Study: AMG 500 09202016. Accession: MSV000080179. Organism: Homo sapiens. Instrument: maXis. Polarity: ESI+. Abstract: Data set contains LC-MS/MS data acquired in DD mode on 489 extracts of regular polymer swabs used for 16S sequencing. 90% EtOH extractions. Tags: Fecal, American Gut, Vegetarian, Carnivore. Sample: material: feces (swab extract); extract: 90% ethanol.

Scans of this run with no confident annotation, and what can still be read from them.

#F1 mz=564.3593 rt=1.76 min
87.0452 (8), 89.0604 (80, C4H9O2+), 133.0848 (68, C6H13O3+), 177.1139 (64, C11H15NO+•), 178.1136 (8), 221.1390 (18), 265.1605 (12), 309.9256 (8), 327.2011 (8, C14H31O8+), 353.2151 (8), 547.2841 (9), 547.3347 (100), 548.3409 (14), 564.3584 (51, precursor)
Identity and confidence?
Ion formula C24H54NO13+; adduct and structure open. A better scan would help confirm this.

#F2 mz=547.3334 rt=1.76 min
89.0598 (100, C4H9O2+ (piece *CCOCCO)), 107.0683 (7), 115.9633 (12), 133.0857 (95, C6H13O3+ (piece *CCOCCOCCO)), 134.0903 (12), 177.1129 (34), 191.0358 (7), 221.1421 (10), 223.1614 (7), 297.1292 (7), 486.1490 (7), 526.9937 (11), 527.4644 (7), 547.3342 (9, precursor)
Annotation?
[M+H]+ of C24H50O13, probably dodecaethylene glycol, OCCOCCOCCOCCOCCOCCOCCOCCOCCOCCOCCOCCO. Class: Organooxygen compounds.
Possible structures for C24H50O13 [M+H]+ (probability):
dodecaethylene glycol, OCCOCCOCCOCCOCCOCCOCCOCCOCCOCCOCCOCCO, p=0.82
none of these, p=0.18

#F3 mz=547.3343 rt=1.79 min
87.0435 (8, C4H7O2+), 89.0597 (100, C4H9O2+ (piece *CCOCCO)), 91.0754 (9, C4H11O2+ (piece *CCOCCO)), 107.0708 (6, C4H11O3+ (piece *OCCOCCO)), 131.0706 (12, C6H11O3+), 133.0860 (80, C6H13O3+ (piece *CCOCCOCCO)), 133.9706 (9), 134.0887 (8), 177.1121 (47, C8H17O4+ (piece *CCOCCOCCOCCO)), 221.1395 (5), 246.9175 (5), 313.9566 (5), 394.8295 (5), 503.3040 (5, C22H47O12+ (loss of C2H4O))
Identity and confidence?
[M+H]+ of C24H50O13, probably dodecaethylene glycol, OCCOCCOCCOCCOCCOCCOCCOCCOCCOCCOCCOCCO. Class: Organooxygen compounds.
Possible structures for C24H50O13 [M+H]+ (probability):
dodecaethylene glycol, OCCOCCOCCOCCOCCOCCOCCOCCOCCOCCOCCOCCO, p=0.78
none of these, p=0.22

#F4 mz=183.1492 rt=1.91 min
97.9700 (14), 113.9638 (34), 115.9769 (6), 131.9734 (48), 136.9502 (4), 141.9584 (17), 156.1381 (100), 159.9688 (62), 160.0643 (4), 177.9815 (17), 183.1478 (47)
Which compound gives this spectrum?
Ion C10H19N2O+, likely [M+H]+ of C10H18N2O; structure open. Some main peaks are unassigned, so the spectrum may be mixed.

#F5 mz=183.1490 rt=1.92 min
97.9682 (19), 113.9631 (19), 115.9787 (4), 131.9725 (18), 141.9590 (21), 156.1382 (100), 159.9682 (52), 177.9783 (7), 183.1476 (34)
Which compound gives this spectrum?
Ion C10H19N2O+, likely [M+H]+ of C10H18N2O; structure open.

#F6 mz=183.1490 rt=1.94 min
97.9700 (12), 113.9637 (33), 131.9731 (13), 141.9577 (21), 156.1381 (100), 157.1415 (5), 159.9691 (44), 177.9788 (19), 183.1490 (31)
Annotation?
Ion C10H19N2O+, likely [M+H]+ of C10H18N2O; structure open. Some main peaks are unassigned, so the spectrum may be mixed.

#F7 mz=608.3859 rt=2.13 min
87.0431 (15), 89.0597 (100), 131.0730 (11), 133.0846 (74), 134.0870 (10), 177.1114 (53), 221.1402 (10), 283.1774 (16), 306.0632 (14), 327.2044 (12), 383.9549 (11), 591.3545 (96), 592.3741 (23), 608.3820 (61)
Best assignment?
[M+NH4]+ of C26H54O14, probably HO-PEG13-OH, OCCOCCOCCOCCOCCOCCOCCOCCOCCOCCOCCOCCOCCO.

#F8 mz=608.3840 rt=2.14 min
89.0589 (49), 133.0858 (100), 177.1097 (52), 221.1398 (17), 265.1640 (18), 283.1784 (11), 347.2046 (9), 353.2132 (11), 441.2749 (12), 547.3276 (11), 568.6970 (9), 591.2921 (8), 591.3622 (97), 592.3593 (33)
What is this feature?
Ion formula C26H58NO14+; adduct and structure open. A better scan would help confirm this.

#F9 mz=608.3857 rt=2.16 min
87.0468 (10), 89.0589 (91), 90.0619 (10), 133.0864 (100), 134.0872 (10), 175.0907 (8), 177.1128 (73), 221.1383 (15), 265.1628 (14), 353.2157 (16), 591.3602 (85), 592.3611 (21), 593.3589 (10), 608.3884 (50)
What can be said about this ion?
[M+NH4]+ of C26H54O14, probably HO-PEG13-OH, OCCOCCOCCOCCOCCOCCOCCOCCOCCOCCOCCOCCOCCO.

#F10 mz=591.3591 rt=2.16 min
87.0445 (14, C4H7O2+), 89.0596 (82, C4H9O2+ (piece *CCOCCO)), 131.0710 (6), 133.0859 (100, C6H13O3+ (piece *CCOCCOCCO)), 175.1009 (8), 177.1122 (54, C8H17O4+ (piece *CCOCCOCCOCCO)), 178.1134 (6), 190.8840 (6), 194.0519 (7), 221.1417 (17), 239.1500 (7), 245.1450 (6), 265.1688 (14), 591.3560 (18, precursor)
What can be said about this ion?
[M+H]+ of C26H54O14, probably HO-PEG13-OH, OCCOCCOCCOCCOCCOCCOCCOCCOCCOCCOCCOCCOCCO. Class: Organooxygen compounds. A better scan would help confirm this.
Possible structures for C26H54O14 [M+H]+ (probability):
HO-PEG13-OH, OCCOCCOCCOCCOCCOCCOCCOCCOCCOCCOCCOCCOCCO, p=0.78
none of these, p=0.22

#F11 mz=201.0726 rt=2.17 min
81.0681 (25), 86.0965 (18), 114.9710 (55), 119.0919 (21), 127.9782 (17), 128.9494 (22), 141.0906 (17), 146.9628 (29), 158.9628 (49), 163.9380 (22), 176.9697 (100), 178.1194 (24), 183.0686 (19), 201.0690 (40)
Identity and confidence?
Unknown.

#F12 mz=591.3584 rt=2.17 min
87.0452 (12), 89.0597 (92, C4H9O2+ (piece *CCOCCO)), 107.0724 (5), 133.0860 (100, C6H13O3+ (piece *CCOCCOCCO)), 177.1120 (63, C8H17O4+ (piece *CCOCCOCCOCCO)), 197.1307 (5), 221.1390 (11), 283.1715 (6), 337.1242 (5), 353.2076 (5), 572.2089 (4), 591.3561 (22, precursor)
What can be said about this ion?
[M+H]+ of C26H54O14, probably HO-PEG13-OH, OCCOCCOCCOCCOCCOCCOCCOCCOCCOCCOCCOCCOCCO. Class: Organooxygen compounds. A better scan would help confirm this.
Possible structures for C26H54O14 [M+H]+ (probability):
HO-PEG13-OH, OCCOCCOCCOCCOCCOCCOCCOCCOCCOCCOCCOCCOCCO, p=0.78
none of these, p=0.22

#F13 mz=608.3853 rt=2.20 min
89.0600 (66, C4H9O2+ (piece *CCOCCO)), 131.0688 (5), 133.0848 (89, C6H13O3+ (piece *CCOCCOCCO)), 177.1115 (49, C8H17O4+ (piece *CCOCCOCCOCCO)), 221.1361 (10), 265.1603 (12), 283.1702 (8), 309.1910 (12, C14H29O7+ (piece *CCOCCOCCOCCOCCOCCOCCO)), 327.1972 (6), 353.2193 (6), 441.2688 (5), 591.3575 (100, C26H55O14+ (loss of NH3)), 592.3593 (18), 608.3835 (75, precursor)
Annotation?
[M+NH4]+ of C26H54O14, probably HO-PEG13-OH, OCCOCCOCCOCCOCCOCCOCCOCCOCCOCCOCCOCCOCCO. A better scan would help confirm this.
Possible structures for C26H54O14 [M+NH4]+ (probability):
HO-PEG13-OH, OCCOCCOCCOCCOCCOCCOCCOCCOCCOCCOCCOCCOCCO, p=0.84
none of these, p=0.16

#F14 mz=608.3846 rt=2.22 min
89.0598 (72, C4H9O2+ (piece *CCOCCO)), 131.0717 (7), 133.0855 (75, C6H13O3+ (piece *CCOCCOCCO)), 134.0893 (8), 175.0968 (8, C8H15O4+), 177.1119 (52, C8H17O4+ (piece *CCOCCOCCOCCO)), 221.1377 (20, C10H21O5+ (piece *CCOCCOCCOCCOCCO)), 265.1637 (7, C12H25O6+ (piece *CCOCCOCCOCCOCCOCCO)), 309.1915 (9), 353.2148 (6), 547.3344 (7), 591.3593 (100, C26H55O14+ (loss of NH3)), 592.3639 (19), 608.3835 (58, precursor)
What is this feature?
[M+NH4]+ of C26H54O14, probably HO-PEG13-OH, OCCOCCOCCOCCOCCOCCOCCOCCOCCOCCOCCOCCOCCO. Class: Organooxygen compounds.
Possible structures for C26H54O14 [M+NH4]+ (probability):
HO-PEG13-OH, OCCOCCOCCOCCOCCOCCOCCOCCOCCOCCOCCOCCOCCO, p=0.86
none of these, p=0.14

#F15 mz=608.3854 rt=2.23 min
87.0437 (5, C4H7O2+), 89.0602 (75, C4H9O2+), 133.0858 (73, C6H13O3+), 175.0921 (6), 177.1120 (36, C8H17O4+), 221.1385 (16, C10H21O5+), 265.1631 (8, C12H25O6+), 283.1719 (5), 327.2066 (7), 353.2162 (7), 397.2381 (8), 591.3605 (100), 592.3629 (16), 608.3809 (51, precursor)
What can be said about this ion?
Ion formula C26H58NO14+; adduct and structure open. Class: Organooxygen compounds.

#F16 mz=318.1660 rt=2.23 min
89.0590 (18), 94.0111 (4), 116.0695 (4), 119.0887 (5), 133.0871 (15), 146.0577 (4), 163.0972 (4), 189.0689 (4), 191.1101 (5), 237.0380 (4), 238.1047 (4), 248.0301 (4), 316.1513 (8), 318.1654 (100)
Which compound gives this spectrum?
By mass alone: 163.0972 C8H11N4+, 89.0590 C4H9O2+. Often a marker: 89.0590 (polyethylene glycol unit); isomers are possible.

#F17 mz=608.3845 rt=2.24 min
89.0593 (65, C4H9O2+ (piece *CCOCCO)), 133.0860 (81, C6H13O3+ (piece *CCOCCOCCO)), 134.0890 (7), 175.0971 (6, C8H15O4+), 177.1115 (52, C8H17O4+ (piece *CCOCCOCCOCCO)), 221.1386 (15, C10H21O5+ (piece *CCOCCOCCOCCOCCO)), 265.1682 (9), 283.1724 (10), 309.1892 (8, C14H29O7+ (piece *CCOCCOCCOCCOCCOCCOCCO)), 327.1999 (7, C14H31O8+ (piece *OCCOCCOCCOCCOCCOCCOCCO)), 503.3114 (6), 591.3562 (100, C26H55O14+ (loss of NH3)), 592.3592 (20), 608.3853 (65, precursor)
Identity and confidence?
[M+NH4]+ of C26H54O14, probably HO-PEG13-OH, OCCOCCOCCOCCOCCOCCOCCOCCOCCOCCOCCOCCOCCO. Class: Organooxygen compounds.
Possible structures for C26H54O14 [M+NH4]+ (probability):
HO-PEG13-OH, OCCOCCOCCOCCOCCOCCOCCOCCOCCOCCOCCOCCOCCO, p=0.86
none of these, p=0.14

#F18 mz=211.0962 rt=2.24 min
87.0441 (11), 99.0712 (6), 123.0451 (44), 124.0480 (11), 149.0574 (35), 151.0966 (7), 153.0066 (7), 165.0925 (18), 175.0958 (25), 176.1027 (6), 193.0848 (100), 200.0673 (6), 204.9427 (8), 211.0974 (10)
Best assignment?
Ion formula C11H15O4+; adduct and structure open. A better scan would help confirm this.

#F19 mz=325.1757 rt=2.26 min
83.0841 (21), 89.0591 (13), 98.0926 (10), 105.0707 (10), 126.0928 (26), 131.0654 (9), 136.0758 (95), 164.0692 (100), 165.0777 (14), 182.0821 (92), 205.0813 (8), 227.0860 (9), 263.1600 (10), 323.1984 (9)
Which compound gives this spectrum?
Best ion formula, uncertain: C16H25N2O5+.

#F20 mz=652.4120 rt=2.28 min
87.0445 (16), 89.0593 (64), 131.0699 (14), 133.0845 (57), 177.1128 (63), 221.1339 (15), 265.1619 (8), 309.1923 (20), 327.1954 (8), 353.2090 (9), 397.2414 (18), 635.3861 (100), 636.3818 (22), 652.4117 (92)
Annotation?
Ion formula C28H62NO15+; adduct and structure open.

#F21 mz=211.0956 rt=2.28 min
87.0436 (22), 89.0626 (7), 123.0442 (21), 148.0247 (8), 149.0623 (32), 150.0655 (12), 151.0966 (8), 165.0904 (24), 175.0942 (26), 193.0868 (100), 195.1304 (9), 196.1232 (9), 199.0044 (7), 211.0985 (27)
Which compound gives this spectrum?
Ion formula C11H15O4+; adduct and structure open. A better scan would help confirm this.

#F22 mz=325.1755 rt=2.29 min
89.0594 (15, C4H9O2+), 102.0673 (9), 122.0626 (8), 124.0804 (8), 126.0926 (10), 133.0845 (16), 136.0752 (49, C8H10NO+ (loss of C8H15NO4)), 137.0804 (8), 164.0697 (100, C9H10NO2+ (loss of C7H15NO3)), 165.0741 (13), 177.1111 (7, C8H17O4+ (loss of C8H8N2O)), 182.0807 (79, C9H12NO3+ (loss of C7H13NO2)), 238.0437 (4), 323.1514 (4)
What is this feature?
Ion C16H25N2O5+, likely [M+H]+ of C16H24N2O5; structure open. A better scan would help confirm this.

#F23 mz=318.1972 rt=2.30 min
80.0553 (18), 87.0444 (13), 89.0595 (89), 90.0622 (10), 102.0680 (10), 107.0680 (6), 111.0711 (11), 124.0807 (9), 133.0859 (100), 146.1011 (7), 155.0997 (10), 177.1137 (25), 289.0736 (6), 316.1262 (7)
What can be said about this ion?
By mass alone: 89.0595 C4H9O2+, 87.0444 C4H7O2+. Often a marker: 89.0595 (polyethylene glycol unit); isomers are possible.

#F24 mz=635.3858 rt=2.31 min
87.0450 (11), 89.0596 (100, C4H9O2+ (piece *CCOCCO)), 131.0705 (9, C6H11O3+), 133.0856 (84, C6H13O3+ (piece *CCOCCOCCO)), 134.0884 (11), 135.0980 (4), 175.0962 (5, C8H15O4+), 177.1117 (57, C8H17O4+ (piece *CCOCCOCCOCCO)), 178.1166 (6), 221.1384 (14, C10H21O5+ (piece *CCOCCOCCOCCOCCO)), 265.1652 (10), 327.1966 (5), 353.2150 (6, C16H33O8+ (piece *CCOCCOCCOCCOCCOCCOCCOCCO)), 635.3885 (10, precursor)
What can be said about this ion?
[M+H]+ of C28H58O15, probably HO-PEG14-OH, OCCOCCOCCOCCOCCOCCOCCOCCOCCOCCOCCOCCOCCOCCO. Class: Organooxygen compounds.
Possible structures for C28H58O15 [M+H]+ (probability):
HO-PEG14-OH, OCCOCCOCCOCCOCCOCCOCCOCCOCCOCCOCCOCCOCCOCCO, p=0.79
none of these, p=0.21

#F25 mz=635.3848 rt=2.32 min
87.0445 (25, C4H7O2+), 89.0600 (100, C4H9O2+), 117.0900 (6, C6H13O2+), 131.0693 (10, C6H11O3+), 133.0846 (82), 134.0891 (15), 175.0949 (6), 177.1108 (53, C8H17O4+), 221.1368 (11), 283.1715 (5), 309.1965 (6), 327.1986 (5), 353.2197 (9), 635.3810 (15, precursor)
Annotation?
[M+H]+ of C28H58O15; best candidate, uncertain: HO-PEG14-OH, OCCOCCOCCOCCOCCOCCOCCOCCOCCOCCOCCOCCOCCOCCO. Class: Organooxygen compounds. A better scan would help confirm this.
Possible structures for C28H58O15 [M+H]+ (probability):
HO-PEG14-OH, OCCOCCOCCOCCOCCOCCOCCOCCOCCOCCOCCOCCOCCOCCO, p=0.63
none of these, p=0.37

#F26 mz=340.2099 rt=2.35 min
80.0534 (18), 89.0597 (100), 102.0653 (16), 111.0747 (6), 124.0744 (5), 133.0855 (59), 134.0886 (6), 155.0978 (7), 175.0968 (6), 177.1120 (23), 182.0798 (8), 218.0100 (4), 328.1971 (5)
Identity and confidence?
By mass alone: 133.0855 C6H13O3+, 89.0597 C4H9O2+. Often a marker: 133.0855 (polyethylene glycol unit), 89.0597 (polyethylene glycol unit); isomers are possible.

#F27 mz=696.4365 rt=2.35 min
87.0453 (8), 89.0599 (72, C4H9O2+ (piece *CCOCCO)), 131.0713 (8), 133.0853 (64, C6H13O3+ (piece *CCOCCOCCO)), 175.0986 (10, C11H13NO+•), 177.1122 (52, C8H17O4+ (piece *CCOCCOCCOCCO)), 221.1381 (15, C10H21O5+ (piece *CCOCCOCCOCCOCCO)), 265.1638 (8, C12H25O6+ (piece *CCOCCOCCOCCOCCOCCO)), 309.1898 (6, C14H29O7+ (piece *CCOCCOCCOCCOCCOCCOCCO)), 397.2416 (6), 547.3347 (6), 679.4113 (77, C30H63O16+ (loss of NH3)), 680.4163 (37), 696.4377 (100, precursor)
What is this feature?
[M+NH4]+ of C30H62O16, probably HO-PEG15-OH, OCCOCCOCCOCCOCCOCCOCCOCCOCCOCCOCCOCCOCCOCCOCCO. Class: Organooxygen compounds.
Possible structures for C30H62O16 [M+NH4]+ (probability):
HO-PEG15-OH, OCCOCCOCCOCCOCCOCCOCCOCCOCCOCCOCCOCCOCCOCCOCCO, p=0.74
none of these, p=0.26

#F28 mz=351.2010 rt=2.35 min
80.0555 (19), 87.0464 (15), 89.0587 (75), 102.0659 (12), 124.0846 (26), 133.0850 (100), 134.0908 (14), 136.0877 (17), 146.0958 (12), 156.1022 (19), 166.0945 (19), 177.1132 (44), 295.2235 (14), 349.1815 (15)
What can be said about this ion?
Best ion formula, uncertain: C16H31O8+. A better scan would help confirm this.

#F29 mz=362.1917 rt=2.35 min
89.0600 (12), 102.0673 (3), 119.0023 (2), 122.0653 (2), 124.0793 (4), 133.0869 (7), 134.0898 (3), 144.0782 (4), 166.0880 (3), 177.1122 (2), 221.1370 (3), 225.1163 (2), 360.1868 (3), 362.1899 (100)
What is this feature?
By mass alone: 89.0600 C4H9O2+. Often a marker: 89.0600 (polyethylene glycol unit); isomers are possible.
